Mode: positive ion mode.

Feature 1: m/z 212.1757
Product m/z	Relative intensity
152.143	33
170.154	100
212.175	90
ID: C11H22N3O+; most likely C11H21N3O as [M+H]+. No structure assigned. Confidence 0.82. Observed at 2.9 min.
Annotated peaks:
m/z 212.175 C11H22N3O+ (precursor)
m/z 170.154 C10H20NO+ loss of CH2N2
m/z 152.143 C10H18N+ loss of CH4N2O

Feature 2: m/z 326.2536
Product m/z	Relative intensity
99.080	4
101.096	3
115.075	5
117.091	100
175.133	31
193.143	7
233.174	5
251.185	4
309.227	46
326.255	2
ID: Tentatively PPG (5), CC(O)COC(C)COC(C)COC(C)COC(C)CO or a related isomer (C15H32O6, [M+NH4]+). Class: Organooxygen compounds. Confidence 0.57. Observed at 3.0 min.
Annotated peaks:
m/z 326.255 C15H36NO6+ (precursor)
m/z 309.227 C15H33O6+ loss of NH3
m/z 233.174 C12H25O4+ loss of C3H11NO2
m/z 193.143 C9H21O4+ loss of C6H15NO2
m/z 175.133 C9H19O3+ loss of C6H17NO3
m/z 117.091 C6H13O2+
m/z 115.075 C6H11O2+
m/z 99.080 C6H11O+
Possible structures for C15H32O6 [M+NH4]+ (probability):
PPG (5), CC(O)COC(C)COC(C)COC(C)COC(C)CO 33%
OCCCOCCCOCCCOCCCOCCCO 22%
CC(O)COCC(C)OCC(C)OCC(C)OCC(C)O (in silico) 6%
CC(O)COC(C)COCC(C)OCC(C)OCC(C)O 4%
CC(O)COCC(C)OC(C)COCC(C)OC(C)CO 3%
not listed 32%

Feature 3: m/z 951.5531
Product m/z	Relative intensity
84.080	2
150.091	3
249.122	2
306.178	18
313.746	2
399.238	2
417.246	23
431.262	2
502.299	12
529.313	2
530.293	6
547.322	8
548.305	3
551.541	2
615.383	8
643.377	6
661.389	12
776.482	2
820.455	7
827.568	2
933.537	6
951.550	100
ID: Low-mass fragments fit 150.091 C9H12NO+, 84.080 C5H10N+. Observed at 3.6 min.

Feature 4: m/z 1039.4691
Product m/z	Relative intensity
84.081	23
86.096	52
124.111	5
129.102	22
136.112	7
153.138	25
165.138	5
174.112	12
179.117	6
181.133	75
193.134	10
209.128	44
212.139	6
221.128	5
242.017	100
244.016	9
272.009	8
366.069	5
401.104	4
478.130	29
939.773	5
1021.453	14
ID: Low-mass fragments fit 174.112 C8H16NO3+, 165.138 C10H17N2+, 153.138 C9H17N2+, 136.112 C9H14N+, 129.102 C6H13N2O+, 86.096 C5H12N+, 84.081 C5H10N+. Commonly read as 86.096 (leucine or isoleucine immonium), 84.081 (lysine or pipecolate immonium), though other structures fit. Observed at 3.7 min.

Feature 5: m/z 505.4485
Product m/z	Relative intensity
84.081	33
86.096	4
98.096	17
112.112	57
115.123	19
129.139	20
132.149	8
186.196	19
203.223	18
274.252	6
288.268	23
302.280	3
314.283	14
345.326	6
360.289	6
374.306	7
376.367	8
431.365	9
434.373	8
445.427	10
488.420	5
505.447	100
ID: C30H57N4O2+; most likely C30H56N4O2 as [M+H]+. No structure assigned. Confidence 0.76. Observed at 3.8 min.
Annotated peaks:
m/z 505.447 C30H57N4O2+ (precursor)
m/z 488.420 C30H54N3O2+ loss of NH3
m/z 445.427 C28H53N4+ loss of C2H4O2
m/z 434.373 C26H48N3O2+ loss of C4H9N
m/z 376.367 C24H46N3+ loss of C6H11NO2
m/z 374.306 C24H40NO2+ loss of C6H17N3
m/z 360.289 C23H38NO2+ loss of C7H19N3
m/z 345.326 C23H41N2+ loss of C7H16N2O2
m/z 314.283 C22H36N+ loss of C8H21N3O2
m/z 302.280 C16H36N3O2+
m/z 288.268 C20H34N+
m/z 274.252 C19H32N+
m/z 203.223 C10H27N4+
m/z 186.196 C10H24N3+
m/z 132.149 C6H18N3+
m/z 129.139 C7H17N2+
m/z 115.123 C6H15N2+
m/z 112.112 C7H14N+
m/z 98.096 C6H12N+
m/z 86.096 C5H12N+
m/z 84.081 C5H10N+

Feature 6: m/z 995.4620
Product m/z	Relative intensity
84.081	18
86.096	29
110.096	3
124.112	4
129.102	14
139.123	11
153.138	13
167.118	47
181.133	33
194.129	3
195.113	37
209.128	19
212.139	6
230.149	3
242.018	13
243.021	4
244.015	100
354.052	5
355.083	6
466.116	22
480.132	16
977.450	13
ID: Mass differences fit H2O to 977.450. Low-mass fragments fit 167.118 C9H15N2O+, 153.138 C9H17N2+, 139.123 C8H15N2+, 129.102 C6H13N2O+, 86.096 C5H12N+, 84.081 C5H10N+. Commonly read as 86.096 (leucine or isoleucine immonium), 84.081 (lysine or pipecolate immonium), though other structures fit. Observed at 3.9 min.

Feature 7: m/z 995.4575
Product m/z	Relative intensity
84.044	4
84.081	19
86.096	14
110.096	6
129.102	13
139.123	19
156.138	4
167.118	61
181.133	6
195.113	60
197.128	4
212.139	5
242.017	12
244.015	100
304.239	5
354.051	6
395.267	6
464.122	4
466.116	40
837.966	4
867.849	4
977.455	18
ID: Low-mass fragments fit 167.118 C9H15N2O+, 139.123 C8H15N2+, 129.102 C6H13N2O+, 110.096 C7H12N+, 86.096 C5H12N+, 84.081 C5H10N+. Commonly read as 84.081 (lysine or pipecolate immonium), though other structures fit. Observed at 3.9 min.

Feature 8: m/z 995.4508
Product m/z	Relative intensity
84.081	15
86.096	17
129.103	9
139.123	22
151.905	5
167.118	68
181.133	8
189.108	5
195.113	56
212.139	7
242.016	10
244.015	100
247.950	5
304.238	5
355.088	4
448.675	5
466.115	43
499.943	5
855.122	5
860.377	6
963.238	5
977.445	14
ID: Low-mass fragments fit 167.118 C9H15N2O+, 139.123 C8H15N2+, 129.103 C6H13N2O+, 86.096 C5H12N+, 84.081 C5H10N+. Commonly read as 86.096 (leucine or isoleucine immonium), though other structures fit. Observed at 3.9 min.

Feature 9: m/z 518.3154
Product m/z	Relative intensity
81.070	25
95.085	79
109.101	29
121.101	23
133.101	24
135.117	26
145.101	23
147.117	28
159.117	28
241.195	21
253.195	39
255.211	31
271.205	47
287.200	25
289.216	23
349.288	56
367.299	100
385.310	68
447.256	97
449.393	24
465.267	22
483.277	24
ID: Mass differences fit H2O + NH3 to 483.277. Low-mass fragments fit 159.117 C12H15+, 147.117 C11H15+, 145.101 C11H13+, 135.117 C10H15+, 133.101 C10H13+, 121.101 C9H13+, 109.101 C8H13+, 95.085 C7H11+, 81.070 C6H9+. Observed at 3.9 min.

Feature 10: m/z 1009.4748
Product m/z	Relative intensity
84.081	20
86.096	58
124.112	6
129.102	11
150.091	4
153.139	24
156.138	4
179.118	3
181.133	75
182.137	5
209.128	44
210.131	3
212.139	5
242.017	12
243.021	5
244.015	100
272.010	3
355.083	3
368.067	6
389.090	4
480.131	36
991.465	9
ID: Low-mass fragments fit 153.139 C9H17N2+, 129.102 C6H13N2O+, 124.112 C8H14N+, 86.096 C5H12N+, 84.081 C5H10N+. Commonly read as 86.096 (leucine or isoleucine immonium), 84.081 (lysine or pipecolate immonium), though other structures fit. Observed at 4.0 min.

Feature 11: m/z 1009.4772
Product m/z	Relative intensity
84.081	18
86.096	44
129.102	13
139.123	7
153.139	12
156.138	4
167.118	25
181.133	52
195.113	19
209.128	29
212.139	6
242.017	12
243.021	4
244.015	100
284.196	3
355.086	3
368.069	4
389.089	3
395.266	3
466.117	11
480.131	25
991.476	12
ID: Low-mass fragments fit 167.118 C9H15N2O+, 153.139 C9H17N2+, 139.123 C8H15N2+, 129.102 C6H13N2O+, 86.096 C5H12N+, 84.081 C5H10N+. Commonly read as 86.096 (leucine or isoleucine immonium), 84.081 (lysine or pipecolate immonium), though other structures fit. Observed at 4.0 min.

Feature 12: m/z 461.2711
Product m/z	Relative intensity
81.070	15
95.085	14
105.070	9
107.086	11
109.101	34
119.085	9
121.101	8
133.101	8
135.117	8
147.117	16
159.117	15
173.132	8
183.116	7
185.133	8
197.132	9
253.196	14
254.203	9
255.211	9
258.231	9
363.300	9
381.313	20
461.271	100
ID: Ion formula probably C27H41O4S+. Confidence 0.53. Observed at 4.1 min.
Annotated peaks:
m/z 461.271 C27H41O4S+ (precursor)
m/z 255.211 C19H27+
m/z 254.203 C19H26+•
m/z 197.132 C15H17+
m/z 185.133 C14H17+
m/z 183.116 C14H15+
m/z 173.132 C13H17+
m/z 159.117 C12H15+
m/z 147.117 C11H15+
m/z 135.117 C10H15+
m/z 133.101 C10H13+
m/z 121.101 C9H13+
m/z 119.085 C9H11+
m/z 109.101 C8H13+
m/z 107.086 C8H11+
m/z 105.070 C8H9+
m/z 95.085 C7H11+
m/z 81.070 C6H9+

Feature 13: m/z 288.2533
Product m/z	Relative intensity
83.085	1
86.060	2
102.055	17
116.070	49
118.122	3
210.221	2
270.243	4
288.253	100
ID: Tentatively 2-(dodecylamino)-3-hydroxybutanoic acid, CCCCCCCCCCCCNC(C(=O)O)C(C)O or a related isomer (C16H33NO3, [M+H]+). Confidence 0.59. Observed at 4.1 min.
Annotated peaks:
m/z 288.253 C16H34NO3+ (precursor)
m/z 270.243 C16H32NO2+ loss of H2O
m/z 118.122 C6H16NO+ loss of C10H18O2
m/z 116.070 C5H10NO2+ loss of C11H24O
m/z 102.055 C4H8NO2+ loss of C12H26O
Possible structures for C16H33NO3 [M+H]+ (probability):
2-(dodecylamino)-3-hydroxybutanoic acid, CCCCCCCCCCCCNC(C(=O)O)C(C)O 59%
not listed 41%

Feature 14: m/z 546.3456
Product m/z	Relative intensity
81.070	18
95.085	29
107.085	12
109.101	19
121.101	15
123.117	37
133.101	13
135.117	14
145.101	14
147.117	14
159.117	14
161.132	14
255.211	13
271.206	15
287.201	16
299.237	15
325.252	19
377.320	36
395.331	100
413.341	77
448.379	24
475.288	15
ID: The ion is C28H52NO7S+. Class: Steroids and steroid derivatives. Confidence 1.00. Observed at 4.2 min.
Annotated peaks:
m/z 475.288 C28H43O4S+ loss of H9NO3
m/z 448.379 C28H50NO3+ loss of H2O4S
m/z 299.237 C21H31O+
m/z 287.201 C19H27O2+
m/z 271.206 C19H27O+
m/z 255.211 C19H27+
m/z 161.132 C12H17+
m/z 159.117 C12H15+
m/z 147.117 C11H15+
m/z 145.101 C11H13+
m/z 135.117 C10H15+
m/z 133.101 C10H13+
m/z 123.117 C9H15+
m/z 121.101 C9H13+
m/z 109.101 C8H13+
m/z 107.085 C8H11+
m/z 95.085 C7H11+
m/z 81.070 C6H9+

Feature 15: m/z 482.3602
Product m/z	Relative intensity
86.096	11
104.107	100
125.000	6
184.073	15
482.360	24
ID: Probably LPC O-16:0, C24H52NO6P, as [M+H]+. Confidence 0.84. Observed at 5.0 min.
Annotated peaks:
m/z 482.360 C24H53NO6P+ (precursor)
m/z 184.073 C5H15NO4P+
m/z 125.000 C2H6O4P+
m/z 104.107 C5H14NO+
m/z 86.096 C5H12N+

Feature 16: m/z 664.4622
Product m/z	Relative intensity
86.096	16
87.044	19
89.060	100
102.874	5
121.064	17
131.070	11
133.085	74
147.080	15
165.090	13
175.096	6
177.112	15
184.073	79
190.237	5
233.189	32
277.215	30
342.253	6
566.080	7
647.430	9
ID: Low-mass fragments fit 133.085 C6H13O3+, 131.070 C6H11O3+, 121.064 C8H9O+, 89.060 C4H9O2+, 87.044 C4H7O2+, 86.096 C5H12N+. Commonly read as 133.085 (polyethylene glycol unit), 89.060 (polyethylene glycol unit), though other structures fit. Observed at 5.1 min.

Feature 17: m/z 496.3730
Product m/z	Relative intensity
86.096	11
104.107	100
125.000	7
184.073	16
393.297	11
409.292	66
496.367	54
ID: Low-mass fragments fit 104.107 C5H14NO+, 86.096 C5H12N+. Commonly read as 104.107 (choline), though other structures fit. Observed at 5.3 min.

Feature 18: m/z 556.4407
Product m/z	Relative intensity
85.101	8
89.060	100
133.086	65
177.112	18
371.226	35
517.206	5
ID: [M+NH4]+ of C28H58O9; probably Octaethylene glycol monododecyl ether, CCCCCCCCCCCCOCCOCCOCCOCCOCCOCCOCCOCCO or a near isomer. Class: Organooxygen compounds. Confidence 0.75. Observed at 5.3 min.
Annotated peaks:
m/z 371.226 C16H35O9+ loss of C12H27N
m/z 177.112 C8H17O4+
m/z 133.086 C6H13O3+
m/z 89.060 C4H9O2+
m/z 85.101 C6H13+
Possible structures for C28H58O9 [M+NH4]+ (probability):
Octaethylene glycol monododecyl ether, CCCCCCCCCCCCOCCOCCOCCOCCOCCOCCOCCOCCO 75%
not listed 25%

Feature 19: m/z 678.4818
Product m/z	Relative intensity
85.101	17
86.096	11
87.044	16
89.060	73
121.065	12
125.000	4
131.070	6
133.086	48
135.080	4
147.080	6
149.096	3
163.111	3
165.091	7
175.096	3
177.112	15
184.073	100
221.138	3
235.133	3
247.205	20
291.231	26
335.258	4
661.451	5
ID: Low-mass fragments fit 165.091 C10H13O2+, 133.086 C6H13O3+, 131.070 C6H11O3+, 121.065 C8H9O+, 89.060 C4H9O2+, 87.044 C4H7O2+, 86.096 C5H12N+, 85.101 C6H13+. Commonly read as 133.086 (polyethylene glycol unit), 89.060 (polyethylene glycol unit), though other structures fit. Observed at 5.4 min.

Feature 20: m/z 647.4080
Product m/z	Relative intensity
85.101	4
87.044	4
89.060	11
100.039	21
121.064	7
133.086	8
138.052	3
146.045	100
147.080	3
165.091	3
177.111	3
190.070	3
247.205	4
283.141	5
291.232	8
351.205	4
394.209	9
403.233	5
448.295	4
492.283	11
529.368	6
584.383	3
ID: A weak lead: PC 23:0;O, C31H62NO9P, [M+Na]+. What was isolated is the M+1 isotope of that ion. Confidence 0.52. Observed at 5.4 min.

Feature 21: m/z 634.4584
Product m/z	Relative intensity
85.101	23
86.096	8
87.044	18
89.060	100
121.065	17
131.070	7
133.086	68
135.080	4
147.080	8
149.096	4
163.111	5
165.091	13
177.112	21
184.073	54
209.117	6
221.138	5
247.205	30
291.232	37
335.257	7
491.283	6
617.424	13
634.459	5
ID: Low-mass fragments fit 165.091 C10H13O2+, 133.086 C6H13O3+, 131.070 C6H11O3+, 121.065 C8H9O+, 89.060 C4H9O2+, 87.044 C4H7O2+, 86.096 C5H12N+, 85.101 C6H13+. Commonly read as 133.086 (polyethylene glycol unit), 89.060 (polyethylene glycol unit), though other structures fit. Observed at 5.4 min.

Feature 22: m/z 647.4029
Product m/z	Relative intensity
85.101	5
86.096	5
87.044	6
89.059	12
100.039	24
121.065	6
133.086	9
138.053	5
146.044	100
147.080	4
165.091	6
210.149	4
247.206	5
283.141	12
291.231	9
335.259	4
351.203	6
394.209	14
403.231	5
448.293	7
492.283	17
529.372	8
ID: Low-mass fragments fit 165.091 C10H13O2+, 146.044 C5H8NO4+, 133.086 C6H13O3+, 121.065 C8H9O+, 100.039 C4H6NO2+, 89.059 C4H9O2+, 87.044 C4H7O2+. Observed at 5.4 min.

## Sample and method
Source: Tunicata
Mass spectrometer: Q Exactive
Preparation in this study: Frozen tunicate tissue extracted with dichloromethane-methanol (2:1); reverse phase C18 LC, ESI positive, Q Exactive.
Strain: Didemnum sp - Orange
Method: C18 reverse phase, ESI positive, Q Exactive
Material: tunicate tissue
Extract: dichloromethane-methanol (2:1)
Study: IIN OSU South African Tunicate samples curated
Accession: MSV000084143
